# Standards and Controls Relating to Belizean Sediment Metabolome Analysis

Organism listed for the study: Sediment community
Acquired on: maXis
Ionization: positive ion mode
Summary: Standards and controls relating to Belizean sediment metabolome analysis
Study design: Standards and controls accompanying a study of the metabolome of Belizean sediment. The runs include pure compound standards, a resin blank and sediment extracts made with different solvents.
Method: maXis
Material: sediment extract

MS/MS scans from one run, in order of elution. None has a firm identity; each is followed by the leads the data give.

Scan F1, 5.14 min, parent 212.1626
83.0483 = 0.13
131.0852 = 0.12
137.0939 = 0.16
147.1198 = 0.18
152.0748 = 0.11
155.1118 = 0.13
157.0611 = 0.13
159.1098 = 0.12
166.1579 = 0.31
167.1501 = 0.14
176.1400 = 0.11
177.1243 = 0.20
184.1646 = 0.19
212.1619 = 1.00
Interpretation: Precursor loses H2O + NH3 to 177.1243, 2 H2O to 176.1400. Low-mass fragments fit 166.1579 C11H20N+.

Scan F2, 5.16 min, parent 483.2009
88.0719 = 0.14
130.0852 = 1.00 (C6H12NO2+)
166.0935 = 0.07
184.1255 = 0.07
202.0810 = 0.08 (C7H12N3O4+)
225.0402 = 0.08
236.1277 = 0.06
295.1278 = 0.13
337.1038 = 0.07
354.1249 = 0.14 (C27H16N+)
451.7746 = 0.09
463.2229 = 0.07
480.2352 = 0.10
483.1995 = 0.57 (C28H27N4O4+ (precursor))
Interpretation: [M+H]+ of C28H26N4O4; a weak lead is 7-Hydroxystaurosporine, CNC1CC2OC(C)(C1OC)n1c3ccccc3c3c4c(c5c6ccccc6n2c5c31)C(=O)NC4O or something close to it. Class: Indoles and derivatives. A better scan would help confirm this. (p = 0.70)

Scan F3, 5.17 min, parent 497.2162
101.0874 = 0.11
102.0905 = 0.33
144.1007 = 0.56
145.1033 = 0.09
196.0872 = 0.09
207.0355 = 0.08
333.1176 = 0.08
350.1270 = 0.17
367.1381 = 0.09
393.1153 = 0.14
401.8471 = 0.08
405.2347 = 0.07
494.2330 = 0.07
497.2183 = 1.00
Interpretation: Low-mass fragments fit 144.1007 C7H14NO2+, 102.0905 C5H12NO+.

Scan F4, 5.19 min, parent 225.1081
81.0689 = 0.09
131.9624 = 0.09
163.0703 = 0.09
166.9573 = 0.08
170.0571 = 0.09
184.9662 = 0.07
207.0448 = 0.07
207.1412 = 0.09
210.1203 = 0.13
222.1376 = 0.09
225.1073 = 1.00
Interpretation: Tentative composition C10H18NaO4+. Another ion of the same compound would help confirm this.

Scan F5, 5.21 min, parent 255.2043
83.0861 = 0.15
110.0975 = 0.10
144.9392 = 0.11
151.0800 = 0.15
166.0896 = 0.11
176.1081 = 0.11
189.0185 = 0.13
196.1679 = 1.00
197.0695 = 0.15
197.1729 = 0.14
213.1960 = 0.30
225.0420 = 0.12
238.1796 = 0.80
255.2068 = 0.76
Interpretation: No confident match or formula.

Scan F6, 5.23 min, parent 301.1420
113.0582 = 0.10 (C6H9O2+)
113.9883 = 0.09
123.0828 = 0.11
133.0620 = 0.21
151.0742 = 1.00 (C9H11O2+)
152.0788 = 0.40
200.0893 = 0.08
232.1472 = 0.08
255.1511 = 0.09
280.1183 = 0.10
282.1893 = 0.09
283.1556 = 0.09
287.1667 = 0.08
301.1396 = 0.20 (C18H21O4+ (precursor))
Interpretation: Tentative composition C18H21O4+. A better scan would help confirm this. (p = 0.87)

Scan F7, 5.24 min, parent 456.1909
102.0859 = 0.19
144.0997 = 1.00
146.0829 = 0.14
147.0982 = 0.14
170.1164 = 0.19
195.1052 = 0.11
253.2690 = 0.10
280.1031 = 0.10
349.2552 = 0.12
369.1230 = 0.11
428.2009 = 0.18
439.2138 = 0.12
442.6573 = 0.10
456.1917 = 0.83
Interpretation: Tentative composition C24H27FN3O5+. A better scan would help confirm this.

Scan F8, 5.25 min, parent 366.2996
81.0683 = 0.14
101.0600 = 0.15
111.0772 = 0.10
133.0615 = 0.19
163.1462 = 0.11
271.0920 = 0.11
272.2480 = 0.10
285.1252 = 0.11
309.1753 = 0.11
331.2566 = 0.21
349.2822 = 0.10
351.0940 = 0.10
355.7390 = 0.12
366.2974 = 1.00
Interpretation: Tentative composition C22H40NO3+.
